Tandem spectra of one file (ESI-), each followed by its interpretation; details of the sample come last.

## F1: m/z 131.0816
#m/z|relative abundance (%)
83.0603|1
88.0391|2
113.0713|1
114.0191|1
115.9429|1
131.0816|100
Likely formula C5H12N2O2 ([M-H]-, ion C5H11N2O2-). RT 564 s. Collision energy 30.

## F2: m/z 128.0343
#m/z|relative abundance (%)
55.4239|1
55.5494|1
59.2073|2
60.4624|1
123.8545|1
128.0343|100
Ion formula probably C5H6NO3-. A better scan would help confirm this. RT 567 s. Collision energy 30.

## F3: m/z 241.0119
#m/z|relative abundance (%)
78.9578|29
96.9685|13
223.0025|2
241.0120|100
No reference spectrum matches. Ranked ion formulas (unconfirmed): C6H10O8P-, score 0.89. Top candidate: [M-H]- of C6H11O8P. Under C6H10O8P-: assigned ions: 96.9685 H2O4P-, 78.9578 O3P-. Mass differences fit C6H10O5 to 78.9578. RT 570 s. Collision energy 30.

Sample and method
Sample origin: Arabidopsis thaliana
Acquired on: Thermo Q Exactive HF hybrid Orbitrap
Material: plant tissue
Method: HILIC amide, negative mode
Study: Arabidopsis Nit1 knockout metabolomics
